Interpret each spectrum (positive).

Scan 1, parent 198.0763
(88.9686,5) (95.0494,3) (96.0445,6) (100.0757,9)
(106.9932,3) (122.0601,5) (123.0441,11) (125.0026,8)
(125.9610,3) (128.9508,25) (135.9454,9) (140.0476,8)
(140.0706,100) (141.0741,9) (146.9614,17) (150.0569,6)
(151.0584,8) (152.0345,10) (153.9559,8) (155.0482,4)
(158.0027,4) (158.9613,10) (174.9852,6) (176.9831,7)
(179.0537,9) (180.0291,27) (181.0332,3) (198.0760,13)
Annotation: Neutral losses: C2H6O to 152.0345, C2H5NO2 to 123.0441. Tentative composition C9H12NO4+. This scan alone may not settle the call. Retention 58 s.

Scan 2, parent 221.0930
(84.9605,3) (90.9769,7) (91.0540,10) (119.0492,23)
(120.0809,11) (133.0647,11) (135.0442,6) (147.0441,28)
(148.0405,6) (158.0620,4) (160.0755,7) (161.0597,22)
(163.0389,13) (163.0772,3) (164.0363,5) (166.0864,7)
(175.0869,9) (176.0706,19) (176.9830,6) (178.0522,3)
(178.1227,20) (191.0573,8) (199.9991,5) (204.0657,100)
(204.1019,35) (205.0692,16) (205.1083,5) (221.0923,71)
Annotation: Neutral losses: NH3 to 204.0657, CH3NO to 176.0706. Main product ions: 204.0657 C11H10NO3+, 176.0706 C10H10NO2+, 163.0389 C9H7O3+, 161.0597 C10H9O2+, 147.0441 C9H7O2+, 119.0492 C8H7O+. Tentative composition C11H13N2O3+. Retention 60 s.
Chance of each structure for C11H12N2O3 [M+H]+: 5-hydroxy-l-tryptophan, NC(Cc1c[nH]c2ccc(O)cc12)C(=O)O 0.21; other 0.79

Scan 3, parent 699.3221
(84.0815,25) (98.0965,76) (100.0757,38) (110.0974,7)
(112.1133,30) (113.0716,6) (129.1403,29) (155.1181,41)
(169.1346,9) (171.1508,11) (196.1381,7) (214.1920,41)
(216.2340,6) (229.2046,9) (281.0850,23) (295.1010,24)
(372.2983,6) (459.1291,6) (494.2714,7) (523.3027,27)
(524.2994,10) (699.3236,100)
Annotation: Fragments with one fitting formula: 155.1181 C8H15N2O+, 100.0757 C5H10NO+, 98.0965 C6H12N+. No confident formula. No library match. Retention 58 s.

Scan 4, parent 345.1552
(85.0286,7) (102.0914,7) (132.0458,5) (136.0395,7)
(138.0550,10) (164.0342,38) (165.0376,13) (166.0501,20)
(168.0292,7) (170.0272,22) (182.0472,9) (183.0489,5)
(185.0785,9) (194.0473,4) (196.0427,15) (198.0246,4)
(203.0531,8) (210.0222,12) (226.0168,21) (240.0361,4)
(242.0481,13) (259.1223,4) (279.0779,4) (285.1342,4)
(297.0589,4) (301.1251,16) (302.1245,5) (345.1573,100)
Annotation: Fragments with one fitting formula: 138.0550 C7H8NO2+, 102.0914 C5H12NO+, 85.0286 C4H5O2+. No confident formula. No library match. Retention 60 s.

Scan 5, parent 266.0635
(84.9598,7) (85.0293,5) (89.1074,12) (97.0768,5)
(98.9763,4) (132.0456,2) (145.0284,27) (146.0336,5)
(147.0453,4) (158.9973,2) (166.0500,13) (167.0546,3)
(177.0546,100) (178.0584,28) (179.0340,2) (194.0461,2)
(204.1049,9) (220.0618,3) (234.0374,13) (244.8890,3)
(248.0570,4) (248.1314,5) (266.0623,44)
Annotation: Neutral losses: CH4O to 234.0374. Tentative composition C10H13NNaO6+. This ion alone may not settle the call. Retention 62 s.

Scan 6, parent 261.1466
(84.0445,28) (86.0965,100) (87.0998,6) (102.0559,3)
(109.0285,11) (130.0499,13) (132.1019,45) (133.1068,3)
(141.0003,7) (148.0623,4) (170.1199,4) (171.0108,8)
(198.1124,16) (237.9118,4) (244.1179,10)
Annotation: Main product ions: 132.1019 C6H14NO2+, 86.0965 C5H12N+. Tentatively gamma-Glutamylleucine, CC(C)CC(NC(=O)CCC(N)C(=O)O)C(=O)O or a related isomer (C11H20N2O5, [M+H]+). Retention 59 s.
Chance of each structure for C11H20N2O5 [M+H]+: gamma-Glutamylleucine, CC(C)CC(NC(=O)CCC(N)C(=O)O)C(=O)O 0.37; gamma-Glu-Ile, CCC(C)C(NC(=O)CCC(N)C(=O)O)C(=O)O 0.11; 2-[[(4S)-4-amino-4-carboxybutanoyl]amino]hexanoic acid, CCCCC(NC(=O)CCC(N)C(=O)O)C(=O)O 0.03; other 0.49

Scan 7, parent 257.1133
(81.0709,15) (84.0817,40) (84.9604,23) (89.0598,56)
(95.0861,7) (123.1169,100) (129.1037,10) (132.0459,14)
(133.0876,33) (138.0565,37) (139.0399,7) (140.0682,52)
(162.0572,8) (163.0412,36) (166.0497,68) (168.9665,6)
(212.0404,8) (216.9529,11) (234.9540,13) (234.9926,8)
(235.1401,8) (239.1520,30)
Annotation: Neutral losses: C3H9NO2 to 166.0497. Tentative composition C11H17N2O5+. This scan alone may not settle the call. Retention 58 s.

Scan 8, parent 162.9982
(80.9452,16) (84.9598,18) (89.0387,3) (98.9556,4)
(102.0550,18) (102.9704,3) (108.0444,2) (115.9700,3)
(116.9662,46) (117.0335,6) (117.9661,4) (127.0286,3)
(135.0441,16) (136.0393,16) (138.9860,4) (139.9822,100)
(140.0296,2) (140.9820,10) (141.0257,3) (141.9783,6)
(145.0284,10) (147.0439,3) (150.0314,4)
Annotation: Reads as inorganic or metal-containing ion. Retention 59 s.

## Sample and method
Source: Zea mays
Instrument: Q-Exactive
Preparation in this study: Plant tissue dissected and extracted with methanol; untargeted LC-MS/MS on a Q-Exactive.
Extract: methanol
Treatment: untreated control
Material: corn plant tissue
Dataset: Corn-Bacillus Interaction V
Keywords: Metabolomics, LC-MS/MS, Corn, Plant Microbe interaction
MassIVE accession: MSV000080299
